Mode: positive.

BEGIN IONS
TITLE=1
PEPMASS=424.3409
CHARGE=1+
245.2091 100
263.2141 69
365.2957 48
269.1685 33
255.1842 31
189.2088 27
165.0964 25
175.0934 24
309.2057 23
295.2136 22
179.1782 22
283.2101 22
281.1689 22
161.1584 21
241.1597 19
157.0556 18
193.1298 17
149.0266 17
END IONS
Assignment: No confident match or formula. RT = 6.6 min

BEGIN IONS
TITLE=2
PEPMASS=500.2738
457.2324 100 C21H39NaO7P+ (C2H5N lost)
439.2220 14 C21H37NaO6P+ (C2H7NO lost)
337.2739 4 C21H37O3+ (C2H7NNaO4P lost)
END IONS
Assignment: Tentatively the lipid LPE 18:2 (C23H44NO7P, [M+Na]+). RT = 7.0 min

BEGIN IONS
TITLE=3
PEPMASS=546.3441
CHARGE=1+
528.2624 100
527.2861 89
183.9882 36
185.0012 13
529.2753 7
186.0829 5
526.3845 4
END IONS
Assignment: Best ion formula, uncertain: C28H51NO7P+. What was isolated is the M+2 isotope of that ion. RT = 6.7 min

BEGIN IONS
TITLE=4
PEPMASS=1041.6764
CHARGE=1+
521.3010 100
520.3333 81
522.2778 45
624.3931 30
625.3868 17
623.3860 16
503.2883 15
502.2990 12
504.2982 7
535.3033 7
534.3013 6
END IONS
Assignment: Best ion formula, uncertain: C52H101N2O14P2+. What was isolated is the M+2 isotope of that ion. RT = 6.9 min

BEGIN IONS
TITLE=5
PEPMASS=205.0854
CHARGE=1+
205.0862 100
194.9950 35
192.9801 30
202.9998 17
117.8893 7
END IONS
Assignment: Best ion formula, uncertain: C12H13O3+. RT = 6.7 min

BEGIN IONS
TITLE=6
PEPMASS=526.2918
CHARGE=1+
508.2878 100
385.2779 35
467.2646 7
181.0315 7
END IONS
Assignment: Best ion formula, uncertain: C30H36N7O2+. This scan alone may not settle the call. RT = 6.7 min

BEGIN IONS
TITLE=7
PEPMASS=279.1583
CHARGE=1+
149.0231 100 C8H5O3+ (C8H18O lost)
184.0726 7
104.1067 5
END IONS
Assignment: Likely formula C16H22O4 ([M+H]+, ion C16H23O4+). RT = 6.9 min.
Candidates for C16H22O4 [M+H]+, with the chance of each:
Dibutyl phthalate, CCCCOC(=O)c1ccccc1C(=O)OCCCC 23%
Diisobutyl phthalate, CC(C)COC(=O)c1ccccc1C(=O)OCC(C)C 10%
MEHP, CCCCC(CC)COC(=O)c1ccccc1C(=O)O 6%
Octyl hydrogen phthalate, CCCCCCCCOC(=O)c1ccccc1C(=O)O 6%
something else 55%

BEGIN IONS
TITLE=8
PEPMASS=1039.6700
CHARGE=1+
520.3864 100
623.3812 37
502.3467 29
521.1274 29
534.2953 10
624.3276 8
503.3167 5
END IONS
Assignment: Best ion formula, uncertain: C52H101N2O14P2+. This scan alone may not settle the call. Some main peaks are unassigned, so the spectrum may be mixed. RT = 6.8 min

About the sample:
Species: Homo sapiens
MS platform: LTQ Velos ETD
Clinical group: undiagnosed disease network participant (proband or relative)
Method: LC-MS/MS lipidomics positive mode
Material: blood plasma
Dataset: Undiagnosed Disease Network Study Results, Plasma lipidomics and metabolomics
